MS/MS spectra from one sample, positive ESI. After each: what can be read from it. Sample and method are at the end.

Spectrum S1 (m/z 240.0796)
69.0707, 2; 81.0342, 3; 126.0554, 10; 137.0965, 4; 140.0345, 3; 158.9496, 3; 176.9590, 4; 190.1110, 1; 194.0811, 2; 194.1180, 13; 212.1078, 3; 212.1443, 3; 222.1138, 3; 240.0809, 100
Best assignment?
Low-mass fragments fit 137.0965 C9H13O+, 126.0554 C6H8NO2+, 81.0342 C5H5O+, 69.0707 C5H9+. RT 740 s.

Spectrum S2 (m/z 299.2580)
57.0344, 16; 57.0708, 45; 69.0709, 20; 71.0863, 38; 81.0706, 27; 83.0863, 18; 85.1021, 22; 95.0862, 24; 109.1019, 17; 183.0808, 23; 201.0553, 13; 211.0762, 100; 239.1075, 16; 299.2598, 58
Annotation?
Best ion formula, uncertain: C18H35O3+. A better scan would help confirm this. RT 738 s.
Annotated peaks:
- 57.0344: C3H5O+
- 57.0708: C4H9+
- 69.0709: C5H9+
- 71.0863: C5H11+
- 81.0706: C6H9+
- 83.0863: C6H11+
- 85.1021: C6H13+
- 95.0862: C7H11+
- 109.1019: C8H13+
- 299.2598: precursor

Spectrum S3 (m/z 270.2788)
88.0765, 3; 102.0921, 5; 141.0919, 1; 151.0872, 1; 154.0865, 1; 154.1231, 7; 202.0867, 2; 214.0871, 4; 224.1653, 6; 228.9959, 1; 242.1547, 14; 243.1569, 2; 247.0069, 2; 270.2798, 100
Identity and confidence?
Low-mass fragments fit 102.0921 C5H12NO+, 88.0765 C4H10NO+. RT 742 s.

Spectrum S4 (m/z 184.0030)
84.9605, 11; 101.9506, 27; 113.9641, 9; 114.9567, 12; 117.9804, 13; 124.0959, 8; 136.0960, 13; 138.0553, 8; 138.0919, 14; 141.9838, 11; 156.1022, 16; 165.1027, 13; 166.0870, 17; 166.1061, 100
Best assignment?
Unknown. RT 736 s.

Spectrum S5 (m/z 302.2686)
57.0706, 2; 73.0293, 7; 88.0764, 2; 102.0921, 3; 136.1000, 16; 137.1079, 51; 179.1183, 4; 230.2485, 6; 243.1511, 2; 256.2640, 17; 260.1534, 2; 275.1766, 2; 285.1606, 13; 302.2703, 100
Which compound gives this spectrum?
Best ion formula, uncertain: C17H36NO3+. This spectrum alone may not be enough to confirm it. RT 736 s.

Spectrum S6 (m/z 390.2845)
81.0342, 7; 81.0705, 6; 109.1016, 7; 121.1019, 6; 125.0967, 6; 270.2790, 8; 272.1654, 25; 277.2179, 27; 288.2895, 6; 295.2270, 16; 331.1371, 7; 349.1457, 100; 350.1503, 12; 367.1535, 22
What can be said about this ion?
Low-mass fragments fit 125.0967 C8H13O+, 121.1019 C9H13+, 109.1016 C8H13+, 81.0705 C6H9+, 81.0342 C5H5O+. RT 743 s.

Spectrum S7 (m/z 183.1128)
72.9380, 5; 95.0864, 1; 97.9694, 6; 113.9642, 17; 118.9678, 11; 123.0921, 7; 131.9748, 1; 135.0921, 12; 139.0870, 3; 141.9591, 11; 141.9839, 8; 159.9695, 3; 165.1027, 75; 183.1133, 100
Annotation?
Best ion formula, uncertain: C9H15N2O2+. RT 737 s.
Annotated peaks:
- 123.0921: C7H11N2+ loss of C2H4O2
- 135.0921: C8H11N2+ loss of CH4O2
- 139.0870: C7H11N2O+ loss of C2H4O
- 165.1027: C9H13N2O+ loss of H2O
- 183.1133: precursor

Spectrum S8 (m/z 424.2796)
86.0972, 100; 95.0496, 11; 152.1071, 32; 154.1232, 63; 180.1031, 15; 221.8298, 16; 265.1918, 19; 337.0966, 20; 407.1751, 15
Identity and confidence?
Low-mass fragments fit 154.1232 C9H16NO+, 95.0496 C6H7O+, 86.0972 C5H12N+. RT 743 s.

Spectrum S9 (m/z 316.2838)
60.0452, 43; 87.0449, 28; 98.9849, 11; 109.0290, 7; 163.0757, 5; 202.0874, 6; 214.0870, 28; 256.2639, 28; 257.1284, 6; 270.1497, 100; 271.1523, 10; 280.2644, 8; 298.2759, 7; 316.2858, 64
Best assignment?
Precursor loses C2H4O2 to 256.2639. Low-mass fragments fit 109.0290 C6H5O2+, 87.0449 C4H7O2+. RT 742 s.

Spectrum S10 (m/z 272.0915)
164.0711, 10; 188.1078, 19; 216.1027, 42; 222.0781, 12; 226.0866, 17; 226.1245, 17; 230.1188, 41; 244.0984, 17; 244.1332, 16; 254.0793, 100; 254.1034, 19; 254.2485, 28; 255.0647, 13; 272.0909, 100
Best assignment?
Precursor loses CO to 244.0984, CH2O2 to 226.0866. RT 738 s.

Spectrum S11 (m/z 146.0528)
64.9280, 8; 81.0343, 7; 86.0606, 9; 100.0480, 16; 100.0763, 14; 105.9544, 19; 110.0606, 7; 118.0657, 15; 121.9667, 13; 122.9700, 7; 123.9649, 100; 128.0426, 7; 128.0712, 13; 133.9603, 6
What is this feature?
Best ion formula, uncertain: C6H9O4+. What was isolated is the M+1 isotope of that ion. RT 736 s.

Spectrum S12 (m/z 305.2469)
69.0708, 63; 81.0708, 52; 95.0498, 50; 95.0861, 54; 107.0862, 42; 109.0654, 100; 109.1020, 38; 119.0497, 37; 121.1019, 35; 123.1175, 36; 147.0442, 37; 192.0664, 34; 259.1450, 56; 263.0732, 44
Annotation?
C20H33O2+; most likely C20H32O2 as [M+H]+. No structure assigned. RT 739 s.
Annotated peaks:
- 69.0708: C5H9+
- 81.0708: C6H9+
- 95.0498: C6H7O+
- 95.0861: C7H11+
- 107.0862: C8H11+
- 109.0654: C7H9O+
- 109.1020: C8H13+
- 119.0497: C8H7O+
- 121.1019: C9H13+
- 123.1175: C9H15+

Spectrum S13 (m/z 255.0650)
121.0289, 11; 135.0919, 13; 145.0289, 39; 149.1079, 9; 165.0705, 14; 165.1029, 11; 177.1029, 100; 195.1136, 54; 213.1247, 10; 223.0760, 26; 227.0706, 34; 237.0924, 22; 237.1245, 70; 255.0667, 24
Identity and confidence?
The ion is C15H11O4+. A better scan would help confirm this. Much of the strong signal is not assigned to this ion. RT 737 s.

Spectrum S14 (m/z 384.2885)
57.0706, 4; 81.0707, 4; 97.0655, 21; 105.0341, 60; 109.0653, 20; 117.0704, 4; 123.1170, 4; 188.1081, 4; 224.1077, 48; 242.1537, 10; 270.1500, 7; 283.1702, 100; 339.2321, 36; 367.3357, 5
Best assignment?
Precursor loses C2H7N to 339.2321. Low-mass fragments fit 109.0653 C7H9O+, 97.0655 C6H9O+. Candidate ion formulas, none certain: C25H38NO2+ 0.12. RT 744 s.

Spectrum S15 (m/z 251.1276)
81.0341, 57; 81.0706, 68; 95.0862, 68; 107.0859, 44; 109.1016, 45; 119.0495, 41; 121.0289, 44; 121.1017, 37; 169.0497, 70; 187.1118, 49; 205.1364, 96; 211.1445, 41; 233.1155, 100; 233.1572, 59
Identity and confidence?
Precursor loses CH2O2 + H2O to 187.1118. Low-mass fragments fit 121.1017 C9H13+, 109.1016 C8H13+, 107.0859 C8H11+, 95.0862 C7H11+, 81.0706 C6H9+, 81.0341 C5H5O+. RT 740 s.

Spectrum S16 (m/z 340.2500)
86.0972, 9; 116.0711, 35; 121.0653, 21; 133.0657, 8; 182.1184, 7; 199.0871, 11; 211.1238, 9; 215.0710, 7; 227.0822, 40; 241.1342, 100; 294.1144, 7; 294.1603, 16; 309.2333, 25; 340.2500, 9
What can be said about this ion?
Low-mass fragments fit 121.0653 C8H9O+, 116.0711 C5H10NO2+, 86.0972 C5H12N+. RT 742 s.

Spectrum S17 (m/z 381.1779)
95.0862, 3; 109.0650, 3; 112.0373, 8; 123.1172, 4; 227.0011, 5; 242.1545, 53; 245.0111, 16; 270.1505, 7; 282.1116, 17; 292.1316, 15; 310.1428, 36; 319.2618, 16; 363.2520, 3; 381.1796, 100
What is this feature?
Low-mass fragments fit 123.1172 C9H15+, 95.0862 C7H11+. RT 740 s.

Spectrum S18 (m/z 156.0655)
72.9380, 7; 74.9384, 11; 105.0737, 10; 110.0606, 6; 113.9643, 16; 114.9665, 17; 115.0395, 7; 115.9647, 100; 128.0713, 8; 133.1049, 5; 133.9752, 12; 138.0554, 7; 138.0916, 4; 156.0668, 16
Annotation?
Best ion formula, uncertain: C7H10NO3+. This spectrum alone may not be enough to confirm it. Much of the strong signal is not assigned to this ion. RT 741 s.

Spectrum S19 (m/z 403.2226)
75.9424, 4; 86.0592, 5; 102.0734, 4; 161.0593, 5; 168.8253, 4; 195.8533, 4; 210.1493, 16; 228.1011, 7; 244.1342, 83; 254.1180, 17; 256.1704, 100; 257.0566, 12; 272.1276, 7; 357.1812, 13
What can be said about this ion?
Best ion formula, uncertain: C22H31N2O5+. Another ion of the same compound would help confirm this. RT 739 s.
Annotated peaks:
- 210.1493: C12H20NO2+
- 244.1342: C15H18NO2+
- 254.1180: C16H16NO2+
- 256.1704: C17H22NO+

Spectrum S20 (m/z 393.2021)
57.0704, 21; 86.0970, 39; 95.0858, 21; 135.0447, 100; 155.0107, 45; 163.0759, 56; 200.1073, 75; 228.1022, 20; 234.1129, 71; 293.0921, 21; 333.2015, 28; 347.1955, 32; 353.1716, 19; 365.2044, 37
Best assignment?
Best ion formula, uncertain: C20H29N2O6+. RT 738 s.
Annotated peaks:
- 57.0704: C4H9+
- 86.0970: C5H12N+
- 95.0858: C7H11+
- 135.0447: C8H7O2+
- 163.0759: C10H11O2+
- 200.1073: C13H14NO+
- 228.1022: C14H14NO2+
- 234.1129: C13H16NO3+
- 353.1716: C17H25N2O6+ loss of C3H4

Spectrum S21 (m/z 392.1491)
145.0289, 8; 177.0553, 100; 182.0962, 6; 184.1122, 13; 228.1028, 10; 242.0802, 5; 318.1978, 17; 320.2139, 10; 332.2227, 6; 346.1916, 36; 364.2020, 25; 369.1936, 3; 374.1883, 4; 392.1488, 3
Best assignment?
C23H22NO5+; most likely C23H21NO5 as [M+H]+. No structure assigned. RT 741 s.
Annotated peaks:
- 145.0289: C9H5O2+
- 177.0553: C10H9O3+
- 184.1122: C13H14N+
- 228.1028: C14H14NO2+
- 392.1488: precursor

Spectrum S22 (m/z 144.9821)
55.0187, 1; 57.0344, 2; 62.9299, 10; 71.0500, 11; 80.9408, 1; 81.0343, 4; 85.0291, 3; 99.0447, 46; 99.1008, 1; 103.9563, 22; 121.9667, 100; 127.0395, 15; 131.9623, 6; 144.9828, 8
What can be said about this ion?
Likely inorganic or metal-containing ion. RT 737 s.

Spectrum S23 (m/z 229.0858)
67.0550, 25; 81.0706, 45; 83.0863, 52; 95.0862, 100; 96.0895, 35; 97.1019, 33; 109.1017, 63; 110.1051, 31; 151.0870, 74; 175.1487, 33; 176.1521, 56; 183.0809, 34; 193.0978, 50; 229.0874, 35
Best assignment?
C14H13O3+; most likely C14H12O3 as [M+H]+. No structure assigned. RT 736 s.

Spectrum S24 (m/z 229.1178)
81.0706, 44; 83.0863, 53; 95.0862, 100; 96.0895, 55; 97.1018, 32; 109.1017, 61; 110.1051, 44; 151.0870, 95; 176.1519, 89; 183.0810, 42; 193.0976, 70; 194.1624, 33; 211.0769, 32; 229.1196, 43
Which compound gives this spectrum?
C10H17N2O4+; most likely C10H16N2O4 as [M+H]+. No structure assigned. RT 739 s.
Annotated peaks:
- 81.0706: C6H9+
- 83.0863: C6H11+
- 95.0862: C7H11+
- 97.1018: C7H13+
- 109.1017: C8H13+
- 151.0870: C8H11N2O+ loss of C2H6O3
- 193.0976: C10H13N2O2+ loss of 2 H2O
- 229.1196: precursor

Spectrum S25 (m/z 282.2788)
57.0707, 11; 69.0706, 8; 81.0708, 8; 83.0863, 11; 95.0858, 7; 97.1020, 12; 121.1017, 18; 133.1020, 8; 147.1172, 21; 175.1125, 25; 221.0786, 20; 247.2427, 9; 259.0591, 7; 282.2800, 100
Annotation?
The ion is C18H36NO+. RT 745 s.
Annotated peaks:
- 57.0707: C4H9+
- 69.0706: C5H9+
- 81.0708: C6H9+
- 83.0863: C6H11+
- 95.0858: C7H11+
- 97.1020: C7H13+
- 121.1017: C9H13+
- 133.1020: C10H13+
- 147.1172: C11H15+
- 247.2427: C18H31+ loss of H2O + NH3
- 282.2800: precursor

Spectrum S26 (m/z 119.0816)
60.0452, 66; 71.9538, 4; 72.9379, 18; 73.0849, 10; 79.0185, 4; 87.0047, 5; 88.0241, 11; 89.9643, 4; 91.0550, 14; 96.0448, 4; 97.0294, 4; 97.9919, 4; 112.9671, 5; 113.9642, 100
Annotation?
Best ion formula, uncertain: C4H11N2O2+. This spectrum alone may not be enough to confirm it. Much of the strong signal is not assigned to this ion. RT 742 s.

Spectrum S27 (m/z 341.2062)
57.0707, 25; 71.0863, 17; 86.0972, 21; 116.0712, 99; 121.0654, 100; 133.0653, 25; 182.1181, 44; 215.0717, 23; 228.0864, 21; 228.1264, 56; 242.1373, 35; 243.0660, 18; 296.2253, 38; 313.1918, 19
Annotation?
Best ion formula, uncertain: C17H29N2O5+. Another ion of the same compound would help confirm this. RT 741 s.
Annotated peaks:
- 57.0707: C4H9+
- 71.0863: C5H11+
- 86.0972: C5H12N+
- 116.0712: C5H10NO2+
- 121.0654: C8H9O+
- 133.0653: C9H9O+
- 182.1181: C10H16NO2+
- 228.1264: C14H16N2O+•

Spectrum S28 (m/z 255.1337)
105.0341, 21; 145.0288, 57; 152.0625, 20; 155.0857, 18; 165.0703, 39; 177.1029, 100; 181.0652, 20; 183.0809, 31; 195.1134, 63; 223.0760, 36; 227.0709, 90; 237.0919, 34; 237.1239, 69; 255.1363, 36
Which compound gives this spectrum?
Best ion formula, uncertain: C12H19N2O4+. Another ion of the same compound would help confirm this. RT 740 s.
Annotated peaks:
- 105.0341: C7H5O+
- 145.0288: C9H5O2+
- 177.1029: C10H13N2O+ loss of C2H6O3
- 195.1134: C10H15N2O2+ loss of C2H4O2
- 237.1239: C12H17N2O3+ loss of H2O
- 255.1363: precursor

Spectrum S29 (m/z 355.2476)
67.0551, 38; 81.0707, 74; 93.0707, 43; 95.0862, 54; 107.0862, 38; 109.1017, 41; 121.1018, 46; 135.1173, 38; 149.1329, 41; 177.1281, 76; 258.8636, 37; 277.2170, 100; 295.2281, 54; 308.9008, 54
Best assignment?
C20H35O5+; most likely C20H34O5 as [M+H]+. No structure assigned. RT 744 s.
Annotated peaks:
- 67.0551: C5H7+
- 81.0707: C6H9+
- 93.0707: C7H9+
- 95.0862: C7H11+
- 107.0862: C8H11+
- 109.1017: C8H13+
- 121.1018: C9H13+
- 135.1173: C10H15+
- 149.1329: C11H17+
- 177.1281: C12H17O+
- 277.2170: C18H29O2+ loss of C2H6O3
- 295.2281: C18H31O3+ loss of C2H4O2

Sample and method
Source given for the study: cereal vinegar sediment (food)
MS platform: Q Exactive HF-X
Method: positive mode, HSS T3, Q Exactive HF-X
Extract: 80% methanol
Material: cereal vinegar sediment
Project: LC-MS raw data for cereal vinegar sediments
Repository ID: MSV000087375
